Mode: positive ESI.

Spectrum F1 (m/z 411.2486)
95.0839[5] [C7H11+]
109.1033[5]
121.1011[5] [C9H13+]
145.0983[5]
150.9927[5]
183.1136[5]
223.1448[6]
325.2484[5] [C21H34NaO+ (C3H2O3 lost)]
326.7454[5]
341.2370[6]
395.2929[7]
411.2494[100] [C24H36NaO4+ precursor]
Annotation: C24H36NaO4+; most likely C24H36O4 as [M+Na]+. No structure assigned. Likely class: Steroids and steroid derivatives. This scan alone may not settle the call. Estimated probability 0.84. tR 345 s.
Chance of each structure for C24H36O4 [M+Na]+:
- 3,12-Diketocholanic acid, CC(CCC(=O)O)C1CCC2C3CCC4CC(=O)CCC4(C)C3CC(=O)C12C, p=36%
- none of these, p=64%

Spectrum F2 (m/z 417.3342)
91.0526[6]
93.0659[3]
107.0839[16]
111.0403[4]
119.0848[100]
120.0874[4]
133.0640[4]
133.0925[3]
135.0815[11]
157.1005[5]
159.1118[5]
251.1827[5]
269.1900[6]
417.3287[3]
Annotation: Ranked ion formulas (unconfirmed): C27H45O3+ (score 0.68, explains 46%). If C27H45O3+: fragments: 157.1005 C12H13+, 133.0640 C9H9O+, 119.0848 C9H11+, 107.0839 C8H11+, 91.0526 C7H7+. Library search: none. tR 347 s.

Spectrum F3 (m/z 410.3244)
107.0836[21] [C8H11+]
119.0845[14] [C9H11+]
135.1152[27] [C10H15+]
149.1311[12] [C11H17+]
161.1319[12] [C12H17+]
215.1776[25] [C16H23+]
221.1528[12] [C14H21O2+]
243.2092[13]
247.1708[14]
275.1984[12]
357.2776[100] [C24H37O2+ (2 H2O + NH3 lost)]
358.2816[22]
395.2253[48]
396.2268[15]
Annotation: Likely Deoxycholic acid, CC(CCC(=O)O)C1CCC2C3CCC4CC(O)CCC4(C)C3CC(O)C12C or a close isomer (C24H40O4, [M+NH4]+). Estimated probability 0.82. tR 358 s.
Chance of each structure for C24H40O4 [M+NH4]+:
- Deoxycholic acid, CC(CCC(=O)O)C1CCC2C3CCC4CC(O)CCC4(C)C3CC(O)C12C, p=40%
- Hyodeoxycholic acid, CC(CCC(=O)O)C1CCC2C3CC(O)C4CC(O)CCC4(C)C3CCC12C, p=8%
- ChenoDeoxyCholic acid, CC(CCC(=O)O)C1CCC2C3C(O)CC4CC(O)CCC4(C)C3CCC12C, p=8%
- CC(CCC(=O)O)C1CCC2C3CCC4CC(O)CCC4(C)C3C(O)CC12C, p=4%
- 11beta,12beta-Dihydroxy-5beta-cholan-24-oic Acid, CC(CCC(=O)O)C1CCC2C3CCC4CCCCC4(C)C3C(O)C(O)C12C, p=4%
- none of these, p=36%

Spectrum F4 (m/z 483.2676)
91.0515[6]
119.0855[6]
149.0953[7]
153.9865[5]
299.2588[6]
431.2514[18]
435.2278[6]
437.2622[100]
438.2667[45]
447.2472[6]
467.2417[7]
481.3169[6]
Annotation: Neutral losses: CH2O2 to 437.2622. By mass alone: 149.0953 C10H13O+, 119.0855 C9H11+. Formula: undetermined. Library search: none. tR 358 s.

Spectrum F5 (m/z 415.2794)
107.0836[13] [C8H11+]
121.1006[6] [C9H13+]
135.1162[10] [C10H15+]
147.1158[10] [C11H15+]
149.1306[6] [C11H17+]
161.1309[8] [C12H17+]
201.1633[6] [C15H21+]
357.2766[24] [C24H37O2+ (H3NaO2 lost)]
358.2819[12]
395.2243[14]
396.2283[9]
413.2388[36]
413.2621[32]
415.2808[100] [C24H40NaO4+ precursor]
Annotation: Composition C24H40NaO4+; not identified further. Likely class: Steroids and steroid derivatives. Estimated probability 1.00. tR 361 s.

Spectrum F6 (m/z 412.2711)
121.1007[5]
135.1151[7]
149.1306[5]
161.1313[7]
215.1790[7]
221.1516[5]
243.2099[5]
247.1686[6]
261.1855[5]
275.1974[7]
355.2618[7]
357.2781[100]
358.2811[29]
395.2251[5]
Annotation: By mass alone: 161.1313 C12H17+, 121.1007 C9H13+. Formula: undetermined. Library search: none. tR 361 s.

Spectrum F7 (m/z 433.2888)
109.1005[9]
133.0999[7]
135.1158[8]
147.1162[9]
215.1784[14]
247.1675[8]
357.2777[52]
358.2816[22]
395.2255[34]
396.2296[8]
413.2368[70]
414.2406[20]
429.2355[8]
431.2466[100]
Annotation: Composition C24H42NaO5+; not identified further. This ion alone may not settle the call. Much of the strong signal is not assigned to this ion. tR 362 s.

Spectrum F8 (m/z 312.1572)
95.0458[5]
103.0530[13] [C8H7+]
112.0743[8] [C6H10NO+]
115.0538[18] [C9H7+]
131.0468[9]
138.0902[12] [C8H12NO+]
141.0683[100] [C11H9+]
142.0714[10]
161.0573[7] [C10H9O2+]
169.0639[93] [C12H9O+]
170.0663[11]
197.0581[31] [C13H9O2+]
199.0710[8]
227.0678[13] [C14H11O3+ (C5H11N lost)]
Annotation: [M+H]+ of C19H21NO3; best candidate, uncertain: Piperettine, O=C(C=CC=CC=Cc1ccc2c(c1)OCO2)N1CCCCC1. Likely class: Benzodioxoles. Estimated probability 0.69. tR 365 s.
Chance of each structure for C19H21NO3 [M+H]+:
- Piperettine, O=C(C=CC=CC=Cc1ccc2c(c1)OCO2)N1CCCCC1, p=69%
- none of these, p=31%

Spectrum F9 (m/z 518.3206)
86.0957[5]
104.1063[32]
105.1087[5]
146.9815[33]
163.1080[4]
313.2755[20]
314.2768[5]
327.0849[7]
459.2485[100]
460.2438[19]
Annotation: Composition C24H50NNaO7P+; not identified further. tR 390 s.

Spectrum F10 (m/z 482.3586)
86.0957[15] [C5H12N+]
104.1056[100] [C5H14NO+]
105.1088[9]
110.0591[7] [C6H8NO+]
124.9988[35] [C2H6O4P+]
135.1165[8] [C10H15+]
184.0725[94] [C5H15NO4P+]
185.0759[8]
192.1004[11] [C11H14NO2+]
240.1008[14]
339.2729[11]
448.3209[18]
480.3406[21]
482.3591[17] [C24H53NO6P+ precursor]
Annotation: Probably LPC O-16:0, C24H52NO6P, as [M+H]+. Estimated probability 0.71. tR 400 s.

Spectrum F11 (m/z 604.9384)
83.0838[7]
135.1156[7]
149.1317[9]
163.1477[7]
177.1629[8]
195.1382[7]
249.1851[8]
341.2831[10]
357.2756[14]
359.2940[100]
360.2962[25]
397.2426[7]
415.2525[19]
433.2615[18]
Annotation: By mass alone: 163.1477 C12H19+, 149.1317 C11H17+, 135.1156 C10H15+, 83.0838 C6H11+. Formula: undetermined. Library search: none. tR 415 s.

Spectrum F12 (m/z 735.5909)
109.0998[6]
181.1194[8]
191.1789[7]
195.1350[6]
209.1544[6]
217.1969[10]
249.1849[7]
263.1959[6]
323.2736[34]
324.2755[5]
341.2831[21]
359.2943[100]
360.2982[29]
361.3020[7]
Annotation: Best ion formula, uncertain: C48H79O5+. This scan alone may not settle the call. tR 418 s.

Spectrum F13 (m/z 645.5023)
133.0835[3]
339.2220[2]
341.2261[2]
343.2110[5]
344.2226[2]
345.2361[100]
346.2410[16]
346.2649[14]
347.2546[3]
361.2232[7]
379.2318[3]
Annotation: Ranked ion formulas (unconfirmed): C35H69N2O8+ (score 0.21, explains 84%). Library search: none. tR 431 s.

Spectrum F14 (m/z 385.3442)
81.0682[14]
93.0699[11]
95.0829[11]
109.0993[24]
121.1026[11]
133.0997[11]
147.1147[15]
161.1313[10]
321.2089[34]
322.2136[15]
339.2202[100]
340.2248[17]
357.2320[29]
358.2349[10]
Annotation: Best ion formula, uncertain: C27H45O+. Much of the strong signal is not assigned to this ion. tR 431 s.

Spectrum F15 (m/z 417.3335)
81.0673[6]
137.0584[100] [C8H9O2+]
138.0587[9]
143.0829[4]
177.0907[4]
203.1095[4]
207.1002[5] [C12H15O3+]
321.2037[15]
322.2108[5]
339.2198[42]
340.2229[3]
357.2323[32]
358.2371[4]
375.2470[3]
Annotation: C27H45O3+; most likely C27H44O3 as [M+H]+. No structure assigned. Estimated probability 0.73. tR 433 s.
Chance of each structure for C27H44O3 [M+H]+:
- CCCCCCCCC=CCCCCCCCC(=O)CCc1ccc(O)c(OC)c1 (in silico), p=19%
- none of these, p=81%

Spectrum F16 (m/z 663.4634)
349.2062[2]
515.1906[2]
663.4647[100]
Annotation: Best ion formula, uncertain: C33H68NaO11+. This ion alone may not settle the call. tR 451 s.

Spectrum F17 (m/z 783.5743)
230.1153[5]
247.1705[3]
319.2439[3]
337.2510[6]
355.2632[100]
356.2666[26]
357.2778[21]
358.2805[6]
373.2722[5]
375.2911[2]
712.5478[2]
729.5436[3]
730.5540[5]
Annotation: Best ion formula, uncertain: C48H79O8+. tR 493 s.

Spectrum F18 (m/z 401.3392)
81.0677[5]
85.0975[6]
109.0627[10] [C7H9O+]
121.0624[4]
137.0590[100] [C8H9O2+]
138.0607[8]
163.0754[23]
177.0876[21]
178.0921[9]
191.1074[6]
223.0920[4]
Annotation: C27H45O2+; most likely C27H44O2 as [M+H]+. No structure assigned. This scan alone may not settle the call. Estimated probability 0.78. tR 501 s.
Chance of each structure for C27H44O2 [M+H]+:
- CC(=CCCC(C)CCCC1(C)CCc2cc(O)cc(C)c2O1)CCCC(C)C, p=30%
- none of these, p=70%

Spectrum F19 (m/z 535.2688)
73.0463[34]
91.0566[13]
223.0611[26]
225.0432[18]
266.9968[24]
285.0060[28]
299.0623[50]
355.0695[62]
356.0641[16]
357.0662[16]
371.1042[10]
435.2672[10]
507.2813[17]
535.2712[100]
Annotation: Reads as siloxane background ion. Estimated probability 0.95. tR 506 s.

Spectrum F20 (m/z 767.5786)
309.2612[3]
337.2518[3]
339.2697[5]
355.2629[23]
356.2697[4]
357.2780[100] [C24H37O2+]
358.2812[28]
359.2864[3]
373.2718[10] [C24H37O3+]
374.2804[3]
713.5475[3]
729.5445[11]
730.5508[7]
731.5508[4]
Annotation: [M+H]+ of C48H78O7; a weak lead is CC(CCC(=O)OC1CCC2(C)C(CCC3C2CC(O)C2(C)C(C(C)CCC(=O)O)CCC32)C1)C1CCC2C3CCC4CC(O)CCC4(C)C3CC(O)C12C or something close to it. Likely class: Steroids and steroid derivatives. Estimated probability 0.52. tR 517 s.
Chance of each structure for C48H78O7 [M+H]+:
- CC(CCC(=O)OC1CCC2(C)C(C1)CC(O)C1C2CCC2(C)C(C(C)CCC(=O)O)CCC12)C1CCC2C3C(O)CC4CC(O)CCC4(C)C3CCC12C, p=12%
- CC(CCC(=O)OC1CCC2(C)C(CCC3C2CC(O)C2(C)C(C(C)CCC(=O)O)CCC32)C1)C1CCC2C3CCC4CC(O)CCC4(C)C3CC(O)C12C, p=8%
- CC(CCC(=O)O)C1CCC2C3C(O)CC4CC(OC(=O)CCC(C)C5CCC6C7CCC8CC(O)CCC8(C)C7CC(O)C56C)CCC4(C)C3CCC12C, p=3%
- CC(CCC(=O)OC1CCC2(C)C(C1)CC(O)C1C2CCC2(C)C(C(C)CCC(=O)O)CCC12)C1CCC2C3CC(O)C4CC(O)CCC4(C)C3CCC12C, p=3%
- CC(CCC(=O)OC1CC2CC(O)CCC2(C)C2CCC3(C)C(C(C)CCC(=O)O)CCC3C12)C1CCC2C3C(O)CC4CC(O)CCC4(C)C3CCC12C, p=3%
- none of these, p=71%

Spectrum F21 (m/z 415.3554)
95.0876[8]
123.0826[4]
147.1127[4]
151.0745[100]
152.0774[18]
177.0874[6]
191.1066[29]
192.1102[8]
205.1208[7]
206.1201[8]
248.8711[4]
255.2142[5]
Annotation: Ranked ion formulas (unconfirmed): C28H47O2+ (score 0.16, explains 31%). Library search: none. tR 518 s.

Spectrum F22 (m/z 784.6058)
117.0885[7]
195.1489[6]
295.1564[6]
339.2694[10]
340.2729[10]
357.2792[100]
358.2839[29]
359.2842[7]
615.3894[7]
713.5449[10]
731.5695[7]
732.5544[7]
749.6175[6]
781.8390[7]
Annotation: Composition C48H82NO7+; not identified further. This ion alone may not settle the call. tR 539 s.

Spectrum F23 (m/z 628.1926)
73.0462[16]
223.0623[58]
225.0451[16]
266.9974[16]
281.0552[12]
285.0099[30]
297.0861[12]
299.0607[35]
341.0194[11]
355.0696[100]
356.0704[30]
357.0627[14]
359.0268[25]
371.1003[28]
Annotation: Reads as siloxane background ion. Estimated probability 0.95. tR 541 s.

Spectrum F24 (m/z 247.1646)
67.0414[5]
83.0602[5] [C4H7N2+]
107.0586[13] [C6H7N2+]
124.0850[100] [C6H10N3+]
125.0886[12]
148.0862[21] [C8H10N3+ (C4H9N3 lost)]
165.1099[8]
189.1123[5] [C10H13N4+ (C2H6N2 lost)]
Annotation: Best ion formula, uncertain: C12H19N6+. Estimated probability 0.74. tR 559 s.

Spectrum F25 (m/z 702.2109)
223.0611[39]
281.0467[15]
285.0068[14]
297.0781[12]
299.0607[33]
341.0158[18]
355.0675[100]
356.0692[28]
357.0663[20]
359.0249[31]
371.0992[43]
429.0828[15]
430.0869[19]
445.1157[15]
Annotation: Reads as siloxane background ion. Estimated probability 0.95. tR 571 s.

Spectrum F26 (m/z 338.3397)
69.0684[92] [C5H9+]
79.0522[40]
81.0674[52]
83.0835[98]
93.0686[62] [C7H9+]
95.0835[70] [C7H11+]
97.0634[55] [C6H9O+]
97.0994[100] [C7H13+]
100.0734[38]
107.0831[34]
111.0781[33]
121.0991[62] [C9H13+]
125.0921[31]
135.1147[43] [C10H15+]
Annotation: C22H44NO+; most likely C22H43NO as [M+H]+. No structure assigned. Likely class: Fatty Acyls. Estimated probability 0.93. tR 582 s.

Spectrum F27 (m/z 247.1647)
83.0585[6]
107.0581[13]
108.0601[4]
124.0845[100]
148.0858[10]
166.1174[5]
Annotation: Best ion formula, uncertain: C12H19N6+. This scan alone may not settle the call. Much of the strong signal is not assigned to this ion. tR 591 s.

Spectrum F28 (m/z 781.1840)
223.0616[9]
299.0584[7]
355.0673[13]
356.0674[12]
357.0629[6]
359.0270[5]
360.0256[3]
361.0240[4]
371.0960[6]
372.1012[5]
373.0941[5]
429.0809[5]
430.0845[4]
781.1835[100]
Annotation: Reads as siloxane background ion. This scan alone may not settle the call. Estimated probability 0.93. tR 599 s.

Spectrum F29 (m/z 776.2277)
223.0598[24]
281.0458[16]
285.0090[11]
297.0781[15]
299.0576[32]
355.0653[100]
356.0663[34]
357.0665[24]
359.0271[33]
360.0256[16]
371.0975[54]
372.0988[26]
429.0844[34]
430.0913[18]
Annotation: Reads as siloxane background ion. Estimated probability 0.95. tR 599 s.

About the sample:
Organism or sample type: Homo sapiens
Acquired on: maXis
Preparation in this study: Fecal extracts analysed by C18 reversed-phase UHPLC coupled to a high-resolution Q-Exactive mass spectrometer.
Clinical group: Crohn's disease
Material: feces
Study: IBD Severity Part 2 Human Samples
Keywords: Human, IBD, Fecal, Serum
